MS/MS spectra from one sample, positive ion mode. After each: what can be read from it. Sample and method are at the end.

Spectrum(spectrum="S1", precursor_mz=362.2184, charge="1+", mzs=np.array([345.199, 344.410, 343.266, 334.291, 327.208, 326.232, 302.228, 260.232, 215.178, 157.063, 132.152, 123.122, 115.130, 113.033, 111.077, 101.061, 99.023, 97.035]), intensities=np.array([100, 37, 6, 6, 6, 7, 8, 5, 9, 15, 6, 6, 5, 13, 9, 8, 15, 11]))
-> Composition C17H32NO7+; not identified further. A better scan would help confirm this. Some main peaks are unassigned, so the spectrum may be mixed. Retention time: 13.7 min.

Spectrum(spectrum="S2", precursor_mz=334.1865, charge="1+", mzs=np.array([264.057, 228.853, 215.129, 212.214, 175.792, 169.087, 149.920, 131.071, 125.060, 123.080, 115.075, 113.060, 109.065, 103.043, 101.060, 99.044, 97.065, 93.943]), intensities=np.array([16, 13, 100, 17, 15, 33, 15, 42, 17, 19, 53, 41, 24, 16, 34, 57, 83, 14]), annotation=["", "", "C11H19O4+", "", "", "C9H13O3+", "", "C6H11O3+", "C7H9O2+", "C8H11O+", "C6H11O2+", "C6H9O2+", "C7H9O+", "", "C5H9O2+", "C5H7O2+", "C6H9O+", ""])
-> Ion C15H28NO7+, likely [M+NH4]+ of C15H24O7; structure open. A better scan would help confirm this. Confidence 0.75. Retention time: 13.8 min.

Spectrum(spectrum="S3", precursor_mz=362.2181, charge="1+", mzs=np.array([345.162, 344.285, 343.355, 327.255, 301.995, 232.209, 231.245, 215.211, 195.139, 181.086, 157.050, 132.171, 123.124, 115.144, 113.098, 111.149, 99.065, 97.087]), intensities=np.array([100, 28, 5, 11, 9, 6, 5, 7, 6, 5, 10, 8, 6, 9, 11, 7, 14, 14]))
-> Composition C17H32NO7+; not identified further. A better scan would help confirm this. Some main peaks are unassigned, so the spectrum may be mixed. Retention time: 13.8 min.

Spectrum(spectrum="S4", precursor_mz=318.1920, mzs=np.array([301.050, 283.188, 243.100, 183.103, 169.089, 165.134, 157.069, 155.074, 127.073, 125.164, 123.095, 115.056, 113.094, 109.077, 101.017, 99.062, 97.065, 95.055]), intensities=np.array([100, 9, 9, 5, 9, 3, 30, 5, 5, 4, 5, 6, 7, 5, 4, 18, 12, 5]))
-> Composition C15H28NO6+; not identified further. A better scan would help confirm this. Some main peaks are unassigned, so the spectrum may be mixed. Retention time: 13.9 min.

Spectrum(spectrum="S5", precursor_mz=334.1869, charge="1+", mzs=np.array([241.272, 233.284, 215.129, 186.123, 169.087, 153.035, 131.071, 123.080, 115.075, 113.060, 111.080, 111.043, 109.065, 101.060, 99.044, 97.065, 92.067]), intensities=np.array([21, 14, 100, 15, 23, 15, 32, 18, 40, 27, 16, 19, 23, 46, 59, 78, 15]), annotation=["", "", "C11H19O4+", "", "C9H13O3+", "", "C6H11O3+", "C8H11O+", "C6H11O2+", "C6H9O2+", "", "", "C7H9O+", "C5H9O2+", "C5H7O2+", "C6H9O+", ""])
-> Ion C15H28NO7+, likely [M+NH4]+ of C15H24O7; structure open. A better scan would help confirm this. Confidence 0.74. Retention time: 13.9 min.

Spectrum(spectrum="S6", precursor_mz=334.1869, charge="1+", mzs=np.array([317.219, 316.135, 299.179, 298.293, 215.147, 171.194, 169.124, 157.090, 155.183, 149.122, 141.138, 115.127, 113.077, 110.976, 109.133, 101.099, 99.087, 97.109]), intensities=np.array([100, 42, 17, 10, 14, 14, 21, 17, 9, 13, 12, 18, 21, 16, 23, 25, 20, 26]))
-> Ion formula probably C15H28NO7+. A better scan would help confirm this. Some main peaks are unassigned, so the spectrum may be mixed. Retention time: 13.9 min.

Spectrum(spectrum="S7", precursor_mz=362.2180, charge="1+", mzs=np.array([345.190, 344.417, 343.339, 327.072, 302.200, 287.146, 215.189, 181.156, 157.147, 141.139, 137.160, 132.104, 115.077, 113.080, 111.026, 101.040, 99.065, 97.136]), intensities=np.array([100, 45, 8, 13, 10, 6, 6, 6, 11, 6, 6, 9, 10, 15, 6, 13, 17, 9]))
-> Composition C17H32NO7+; not identified further. A better scan would help confirm this. Retention time: 14.1 min.

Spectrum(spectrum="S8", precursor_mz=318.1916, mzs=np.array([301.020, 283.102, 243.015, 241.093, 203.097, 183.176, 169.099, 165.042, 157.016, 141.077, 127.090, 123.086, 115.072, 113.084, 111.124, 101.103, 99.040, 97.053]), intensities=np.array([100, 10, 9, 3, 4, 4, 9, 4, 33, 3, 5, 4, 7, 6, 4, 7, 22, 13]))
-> Composition C15H28NO6+; not identified further. A better scan would help confirm this. Some main peaks are unassigned, so the spectrum may be mixed. Retention time: 14.1 min.

Spectrum(spectrum="S9", precursor_mz=334.1864, mzs=np.array([316.229, 215.129, 182.050, 169.087, 157.086, 131.071, 123.082, 115.076, 113.060, 111.081, 109.065, 107.142, 101.060, 99.044, 97.065, 95.085]), intensities=np.array([18, 88, 17, 87, 45, 37, 32, 64, 58, 17, 28, 15, 71, 84, 100, 31]), annotation=["", "C11H19O4+", "", "C9H13O3+", "C8H13O3+", "C6H11O3+", "C8H11O+", "C6H11O2+", "C6H9O2+", "C7H11O+", "C7H9O+", "", "C5H9O2+", "C5H7O2+", "C6H9O+", "C7H11+"])
-> Ion formula probably C15H28NO7+. This spectrum alone may not be enough to confirm it. Confidence 0.81. Retention time: 14.1 min.

Spectrum(spectrum="S10", precursor_mz=263.2697, mzs=np.array([245.226, 245.191, 245.154, 245.118, 227.144, 221.117, 217.159, 217.122, 205.122, 203.106, 151.076, 146.154, 137.097, 132.139, 123.081, 121.101, 109.101, 104.992]), intensities=np.array([2, 2, 5, 3, 1, 1, 2, 1, 1, 2, 1, 2, 1, 100, 1, 1, 2, 10]), annotation=["", "", "", "", "", "", "", "", "", "", "", "", "", "C7H18NO+", "", "", "", ""])
-> Ion formula probably C14H35N2O2+. Confidence 0.74. Retention time: 14.2 min.

Spectrum(spectrum="S11", precursor_mz=334.1867, charge="1+", mzs=np.array([296.347, 247.205, 241.272, 215.128, 180.830, 169.087, 157.088, 131.071, 123.081, 115.075, 113.060, 111.080, 111.044, 109.065, 101.060, 99.044, 97.065, 95.086]), intensities=np.array([17, 17, 30, 100, 17, 50, 17, 43, 21, 33, 49, 19, 23, 29, 55, 57, 91, 19]), annotation=["", "", "", "C11H19O4+", "", "C9H13O3+", "", "C6H11O3+", "C8H11O+", "C6H11O2+", "C6H9O2+", "C7H11O+", "C6H7O2+", "C7H9O+", "C5H9O2+", "C5H7O2+", "C6H9O+", "C7H11+"])
-> Ion formula probably C15H28NO7+. This spectrum alone may not be enough to confirm it. Confidence 0.80. Retention time: 14.3 min.

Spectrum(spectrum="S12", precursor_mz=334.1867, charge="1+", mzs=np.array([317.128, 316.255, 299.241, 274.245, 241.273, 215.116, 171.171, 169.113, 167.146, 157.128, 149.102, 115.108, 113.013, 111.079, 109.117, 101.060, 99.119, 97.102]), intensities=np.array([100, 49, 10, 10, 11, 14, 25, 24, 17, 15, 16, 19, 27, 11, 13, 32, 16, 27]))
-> By mass alone: 101.060 C5H9O2+, 97.102 C7H13+. Retention time: 14.3 min.

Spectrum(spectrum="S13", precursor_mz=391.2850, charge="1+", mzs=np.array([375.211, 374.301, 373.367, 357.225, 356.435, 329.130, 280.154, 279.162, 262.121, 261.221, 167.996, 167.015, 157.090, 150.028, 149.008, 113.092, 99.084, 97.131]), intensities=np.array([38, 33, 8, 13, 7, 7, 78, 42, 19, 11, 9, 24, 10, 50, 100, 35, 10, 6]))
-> Ion formula probably C24H39O4+. Some main peaks are unassigned, so the spectrum may be mixed. Retention time: 14.3 min.

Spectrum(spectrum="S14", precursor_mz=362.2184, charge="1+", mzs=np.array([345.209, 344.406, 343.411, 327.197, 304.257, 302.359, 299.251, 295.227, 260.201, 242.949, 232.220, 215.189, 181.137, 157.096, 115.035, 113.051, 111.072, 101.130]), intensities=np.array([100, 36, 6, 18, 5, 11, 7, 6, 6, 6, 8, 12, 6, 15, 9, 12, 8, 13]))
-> Composition C17H32NO7+; not identified further. A better scan would help confirm this. Some main peaks are unassigned, so the spectrum may be mixed. Retention time: 14.3 min.

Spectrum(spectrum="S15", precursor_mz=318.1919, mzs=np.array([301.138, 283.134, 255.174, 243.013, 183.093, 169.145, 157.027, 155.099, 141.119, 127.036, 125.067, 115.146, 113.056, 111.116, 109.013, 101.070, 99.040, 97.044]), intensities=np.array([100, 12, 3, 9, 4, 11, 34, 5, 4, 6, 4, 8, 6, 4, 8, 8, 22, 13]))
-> Composition C15H28NO6+; not identified further. A better scan would help confirm this. Some main peaks are unassigned, so the spectrum may be mixed. Retention time: 14.4 min.

Spectrum(spectrum="S16", precursor_mz=806.5101, mzs=np.array([589.369, 588.391, 370.954, 370.163, 241.174]), intensities=np.array([2, 100, 1, 46, 7]), annotation=["", "C35H53N2NaO4+•", "", "C19H25NNaO5+", ""])
-> Ion C48H69N3NaO6+, likely [M+Na]+ of C48H69N3O6; structure open. A better scan would help confirm this. Confidence 0.75. Retention time: 14.5 min.
Possible structures for C48H69N3O6 [M+Na]+ (probability): Irganox 3114, CC(C)(C)c1cc(Cn2c(=O)n(Cc3cc(C(C)(C)C)c(O)c(C(C)(C)C)c3)c(=O)n(Cc3cc(C(C)(C)C)c(O)c(C(C)(C)C)c3)c2=O)cc(C(C)(C)C)c1O (30%); none of these (70%)

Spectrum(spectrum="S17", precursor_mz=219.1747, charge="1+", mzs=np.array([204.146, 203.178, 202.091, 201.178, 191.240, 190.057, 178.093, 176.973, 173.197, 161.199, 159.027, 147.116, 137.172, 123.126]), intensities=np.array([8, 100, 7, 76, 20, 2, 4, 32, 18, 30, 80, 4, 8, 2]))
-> Ion formula probably C15H23O+. A better scan would help confirm this. Some main peaks are unassigned, so the spectrum may be mixed. Retention time: 14.6 min.

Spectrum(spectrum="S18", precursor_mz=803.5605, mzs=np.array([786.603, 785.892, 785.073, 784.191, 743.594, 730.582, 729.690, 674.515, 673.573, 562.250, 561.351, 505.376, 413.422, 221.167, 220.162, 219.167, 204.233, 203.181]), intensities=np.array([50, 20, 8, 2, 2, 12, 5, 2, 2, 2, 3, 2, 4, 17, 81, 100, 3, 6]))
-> Ion formula probably C48H73N4O6+. What was isolated is the M+2 isotope of that ion. Retention time: 14.6 min.

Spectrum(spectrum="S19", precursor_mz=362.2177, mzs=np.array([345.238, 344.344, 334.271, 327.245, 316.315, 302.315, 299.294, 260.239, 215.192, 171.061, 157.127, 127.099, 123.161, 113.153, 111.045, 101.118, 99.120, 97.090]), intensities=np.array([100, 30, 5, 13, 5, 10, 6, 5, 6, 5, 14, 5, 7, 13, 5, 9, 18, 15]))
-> Composition C17H32NO7+; not identified further. A better scan would help confirm this. Some main peaks are unassigned, so the spectrum may be mixed. Retention time: 14.7 min.

Spectrum(spectrum="S20", precursor_mz=334.1867, charge="1+", mzs=np.array([316.190, 286.803, 274.180, 215.129, 180.830, 170.901, 169.086, 145.862, 131.071, 127.075, 123.080, 122.903, 115.076, 113.060, 109.065, 101.060, 99.044, 97.065]), intensities=np.array([25, 14, 14, 100, 13, 16, 39, 13, 24, 13, 28, 13, 51, 39, 33, 50, 54, 81]), annotation=["", "", "", "C11H19O4+", "", "", "C9H13O3+", "", "C6H11O3+", "C7H11O2+", "C8H11O+", "", "C6H11O2+", "C6H9O2+", "C7H9O+", "C5H9O2+", "C5H7O2+", "C6H9O+"])
-> Ion formula probably C15H28NO7+. This spectrum alone may not be enough to confirm it. Confidence 0.79. Retention time: 14.7 min.

Spectrum(spectrum="S21", precursor_mz=318.1914, charge="1+", mzs=np.array([318.188, 169.086, 157.086, 145.050, 141.091, 137.097, 125.060, 123.081, 115.076, 113.060, 111.080, 111.044, 109.101, 109.065, 101.060, 99.044, 97.065, 95.086]), intensities=np.array([6, 7, 42, 6, 8, 4, 5, 7, 32, 8, 4, 4, 4, 5, 15, 100, 41, 7]), annotation=["C15H28NO6+ (precursor)", "C9H13O3+", "C8H13O3+", "C6H9O4+", "C8H13O2+", "", "C7H9O2+", "C8H11O+", "C6H11O2+", "C6H9O2+", "", "", "", "C7H9O+", "C5H9O2+", "C5H7O2+", "C6H9O+", "C7H11+"])
-> Ion C15H28NO6+, likely [M+NH4]+ of C15H24O6; structure open. Confidence 0.87. Retention time: 14.8 min.
Possible structures for C15H24O6 [M+NH4]+ (probability): CC=COC1C(C2COC(C)(C)O2)OC2OC(C)(C)OC21 (11%); none of these (89%)

Spectrum(spectrum="S22", precursor_mz=334.1870, charge="1+", mzs=np.array([267.869, 241.273, 240.271, 215.128, 169.086, 157.086, 155.108, 131.070, 119.988, 119.085, 115.075, 113.060, 109.066, 103.994, 101.060, 99.044, 97.065, 91.054]), intensities=np.array([12, 14, 14, 100, 34, 19, 12, 22, 11, 19, 37, 34, 20, 12, 23, 36, 65, 17]), annotation=["", "", "", "C11H19O4+", "C9H13O3+", "C8H13O3+", "", "C6H11O3+", "", "C9H11+", "C6H11O2+", "C6H9O2+", "C7H9O+", "", "C5H9O2+", "C5H7O2+", "C6H9O+", "C7H7+"])
-> Ion formula probably C15H28NO7+. This spectrum alone may not be enough to confirm it. Confidence 0.76. Retention time: 14.9 min.

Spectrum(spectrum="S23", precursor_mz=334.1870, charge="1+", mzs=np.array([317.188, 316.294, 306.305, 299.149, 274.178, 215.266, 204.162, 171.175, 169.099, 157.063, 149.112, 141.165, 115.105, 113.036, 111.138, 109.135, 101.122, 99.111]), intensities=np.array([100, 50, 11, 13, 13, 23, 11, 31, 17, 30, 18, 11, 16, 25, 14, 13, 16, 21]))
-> Losses from the precursor: H2O + NH3 to 299.149. By mass alone: 171.175 C11H23O+. Retention time: 14.9 min.

Spectrum(spectrum="S24", precursor_mz=263.2699, mzs=np.array([245.227, 245.192, 245.154, 245.118, 227.145, 217.159, 217.123, 203.144, 203.107, 175.112, 151.076, 146.155, 137.096, 132.139, 123.117, 123.081, 109.101, 104.992]), intensities=np.array([2, 1, 5, 2, 1, 2, 1, 1, 2, 1, 1, 2, 1, 100, 1, 2, 1, 10]), annotation=["", "", "", "", "", "", "", "", "", "", "", "", "", "C7H18NO+", "", "", "", ""])
-> Ion formula probably C14H35N2O2+. Confidence 0.74. Retention time: 14.9 min.

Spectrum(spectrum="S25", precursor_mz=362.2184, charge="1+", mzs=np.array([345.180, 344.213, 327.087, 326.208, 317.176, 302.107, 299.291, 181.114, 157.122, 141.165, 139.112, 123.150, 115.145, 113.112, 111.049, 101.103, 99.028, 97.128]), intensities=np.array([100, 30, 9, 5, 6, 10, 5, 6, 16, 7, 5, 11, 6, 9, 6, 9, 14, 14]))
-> Ion formula probably C17H32NO7+. A better scan would help confirm this. Retention time: 15.0 min.

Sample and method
Organism: Homo sapiens
MS platform: LTQ Velos ETD
Method: LC-MS/MS lipidomics positive mode
Material: blood plasma
Clinical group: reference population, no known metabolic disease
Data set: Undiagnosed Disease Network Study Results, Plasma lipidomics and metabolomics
